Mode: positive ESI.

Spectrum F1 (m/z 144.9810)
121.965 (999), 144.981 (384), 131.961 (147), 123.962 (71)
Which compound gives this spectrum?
Reads as inorganic or metal-containing ion. Confidence 0.80. RT 847 s.

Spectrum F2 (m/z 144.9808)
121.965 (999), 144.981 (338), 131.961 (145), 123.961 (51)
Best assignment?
Reads as inorganic or metal-containing ion. Confidence 0.80. RT 844 s.

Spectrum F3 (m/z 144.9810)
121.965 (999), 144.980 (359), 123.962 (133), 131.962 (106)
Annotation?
Reads as inorganic or metal-containing ion. Confidence 0.80. RT 850 s.

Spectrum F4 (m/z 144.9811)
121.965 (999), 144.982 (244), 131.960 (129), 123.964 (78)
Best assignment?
Reads as inorganic or metal-containing ion. Confidence 0.80. RT 846 s.

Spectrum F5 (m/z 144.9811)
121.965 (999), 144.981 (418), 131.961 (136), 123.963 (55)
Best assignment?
Reads as inorganic or metal-containing ion. Confidence 0.80. RT 847 s.

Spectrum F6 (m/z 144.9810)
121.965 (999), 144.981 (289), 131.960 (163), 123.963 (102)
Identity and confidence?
Reads as inorganic or metal-containing ion. Confidence 0.80. RT 850 s.

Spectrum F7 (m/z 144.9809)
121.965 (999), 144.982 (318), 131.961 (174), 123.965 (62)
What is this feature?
Reads as inorganic or metal-containing ion. Confidence 0.80. RT 843 s.

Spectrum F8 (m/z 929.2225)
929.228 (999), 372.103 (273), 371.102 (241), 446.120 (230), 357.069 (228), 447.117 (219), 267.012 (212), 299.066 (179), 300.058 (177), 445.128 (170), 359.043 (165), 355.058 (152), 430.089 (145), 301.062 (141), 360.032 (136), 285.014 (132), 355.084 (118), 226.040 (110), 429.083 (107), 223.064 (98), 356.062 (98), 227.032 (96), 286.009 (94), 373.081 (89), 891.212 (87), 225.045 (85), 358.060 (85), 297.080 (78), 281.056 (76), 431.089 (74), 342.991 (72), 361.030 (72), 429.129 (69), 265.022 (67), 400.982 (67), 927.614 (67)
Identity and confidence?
Reads as siloxane background ion. A better scan would help confirm this. Confidence 0.93. RT 847 s.

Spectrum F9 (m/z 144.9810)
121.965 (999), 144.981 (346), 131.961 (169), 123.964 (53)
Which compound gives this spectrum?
Reads as inorganic or metal-containing ion. Confidence 0.80. RT 849 s.

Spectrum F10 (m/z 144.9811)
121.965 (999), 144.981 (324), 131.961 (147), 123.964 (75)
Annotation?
Reads as inorganic or metal-containing ion. Confidence 0.80. RT 845 s.

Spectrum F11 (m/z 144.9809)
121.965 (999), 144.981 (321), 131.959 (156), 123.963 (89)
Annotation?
Reads as inorganic or metal-containing ion. Confidence 0.80. RT 843 s.

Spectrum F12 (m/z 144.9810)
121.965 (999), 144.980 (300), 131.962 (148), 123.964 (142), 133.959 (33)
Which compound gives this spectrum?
Reads as inorganic or metal-containing ion. Confidence 0.80. RT 848 s.

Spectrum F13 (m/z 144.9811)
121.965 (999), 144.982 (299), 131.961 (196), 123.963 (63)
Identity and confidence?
Reads as inorganic or metal-containing ion. Confidence 0.80. RT 845 s.

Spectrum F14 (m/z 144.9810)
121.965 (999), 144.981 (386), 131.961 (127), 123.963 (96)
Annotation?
Reads as inorganic or metal-containing ion. Confidence 0.80. RT 842 s.

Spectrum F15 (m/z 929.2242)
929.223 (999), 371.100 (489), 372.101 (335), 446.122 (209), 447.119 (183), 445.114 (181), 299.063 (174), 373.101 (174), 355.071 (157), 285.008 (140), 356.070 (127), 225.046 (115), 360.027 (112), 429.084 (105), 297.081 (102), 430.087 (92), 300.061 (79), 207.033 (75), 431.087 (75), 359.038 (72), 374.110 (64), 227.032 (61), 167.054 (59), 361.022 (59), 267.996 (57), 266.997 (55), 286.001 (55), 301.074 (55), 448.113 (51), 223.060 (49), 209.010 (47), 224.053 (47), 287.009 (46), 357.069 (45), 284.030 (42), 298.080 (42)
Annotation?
Reads as siloxane background ion. A better scan would help confirm this. Confidence 0.93. RT 846 s.

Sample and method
Sample origin: Citrus medica
Mass spectrometer: maXis 4G
Sample: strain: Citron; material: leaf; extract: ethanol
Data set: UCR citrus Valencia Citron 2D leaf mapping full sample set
